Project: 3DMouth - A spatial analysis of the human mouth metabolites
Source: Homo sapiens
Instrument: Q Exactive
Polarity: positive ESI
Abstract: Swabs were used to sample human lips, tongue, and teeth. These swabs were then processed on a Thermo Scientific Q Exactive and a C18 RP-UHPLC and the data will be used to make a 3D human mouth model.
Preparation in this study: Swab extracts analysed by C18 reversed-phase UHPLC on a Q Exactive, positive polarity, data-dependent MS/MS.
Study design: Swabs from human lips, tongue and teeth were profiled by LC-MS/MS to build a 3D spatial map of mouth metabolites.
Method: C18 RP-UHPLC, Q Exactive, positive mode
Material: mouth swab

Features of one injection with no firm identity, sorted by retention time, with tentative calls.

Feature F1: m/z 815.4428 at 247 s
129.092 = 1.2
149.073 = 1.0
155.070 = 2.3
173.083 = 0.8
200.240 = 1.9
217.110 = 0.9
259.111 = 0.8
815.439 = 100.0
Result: Ion formula probably C36H72KO17+. Another ion of the same compound would help confirm this.
Annotated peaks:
- m/z 815.439 C36H72KO17+ precursor
- m/z 149.073 C8H14K+
- m/z 129.092 C7H13O2+

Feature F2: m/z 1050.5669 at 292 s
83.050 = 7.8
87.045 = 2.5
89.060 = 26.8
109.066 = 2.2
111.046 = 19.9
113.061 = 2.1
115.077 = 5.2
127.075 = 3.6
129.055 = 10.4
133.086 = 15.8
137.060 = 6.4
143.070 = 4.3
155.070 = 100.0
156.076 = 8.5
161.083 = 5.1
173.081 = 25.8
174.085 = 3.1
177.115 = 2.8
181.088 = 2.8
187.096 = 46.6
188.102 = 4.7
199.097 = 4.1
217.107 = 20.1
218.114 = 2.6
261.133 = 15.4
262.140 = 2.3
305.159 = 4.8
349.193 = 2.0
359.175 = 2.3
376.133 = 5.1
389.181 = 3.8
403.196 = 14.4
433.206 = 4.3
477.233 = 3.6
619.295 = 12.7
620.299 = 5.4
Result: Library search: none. No confident formula. By mass alone: 115.077 C6H11O2+, 89.060 C4H9O2+. Often a marker: 89.060 (polyethylene glycol unit); isomers are possible.

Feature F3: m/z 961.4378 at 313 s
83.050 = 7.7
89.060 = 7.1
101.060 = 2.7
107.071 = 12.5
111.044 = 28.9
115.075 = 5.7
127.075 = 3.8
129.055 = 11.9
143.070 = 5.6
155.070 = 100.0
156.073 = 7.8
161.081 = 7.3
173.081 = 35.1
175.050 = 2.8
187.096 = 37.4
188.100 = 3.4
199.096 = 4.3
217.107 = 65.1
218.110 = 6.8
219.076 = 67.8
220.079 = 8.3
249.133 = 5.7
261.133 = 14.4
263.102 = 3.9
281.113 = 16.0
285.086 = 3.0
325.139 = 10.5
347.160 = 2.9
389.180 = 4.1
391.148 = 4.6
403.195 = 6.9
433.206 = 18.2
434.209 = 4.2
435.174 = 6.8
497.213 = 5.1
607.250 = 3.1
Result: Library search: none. No confident formula. By mass alone: 107.071 C4H11O3+, 89.060 C4H9O2+.

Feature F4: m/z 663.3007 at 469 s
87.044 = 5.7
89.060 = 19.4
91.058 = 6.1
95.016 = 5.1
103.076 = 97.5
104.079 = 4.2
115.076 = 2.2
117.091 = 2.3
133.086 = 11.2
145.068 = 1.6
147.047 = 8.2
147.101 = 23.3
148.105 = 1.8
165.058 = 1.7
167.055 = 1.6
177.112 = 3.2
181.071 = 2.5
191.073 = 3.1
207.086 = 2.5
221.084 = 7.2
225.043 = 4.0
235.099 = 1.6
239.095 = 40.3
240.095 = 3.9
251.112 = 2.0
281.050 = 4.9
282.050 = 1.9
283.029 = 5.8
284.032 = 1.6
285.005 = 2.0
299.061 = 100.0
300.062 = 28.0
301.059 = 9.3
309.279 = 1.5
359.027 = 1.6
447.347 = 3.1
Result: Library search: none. No confident formula. By mass alone: 89.060 C4H9O2+, 87.044 C4H7O2+. Often a marker: 89.060 (polyethylene glycol unit); isomers are possible.

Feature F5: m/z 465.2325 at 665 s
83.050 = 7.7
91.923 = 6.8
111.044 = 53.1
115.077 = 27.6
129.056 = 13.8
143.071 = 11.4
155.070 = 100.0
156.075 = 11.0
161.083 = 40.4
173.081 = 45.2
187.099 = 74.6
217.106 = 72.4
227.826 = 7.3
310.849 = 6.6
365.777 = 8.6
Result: C21H37O11+; most likely C21H36O11 as [M+H]+. No structure assigned. Class: Carboxylic acids and derivatives.
Annotated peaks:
- m/z 217.106 C10H17O5+
- m/z 143.071 C7H11O3+
- m/z 129.056 C6H9O3+
- m/z 115.077 C6H11O2+
- m/z 111.044 C6H7O2+
- m/z 83.050 C5H7O+
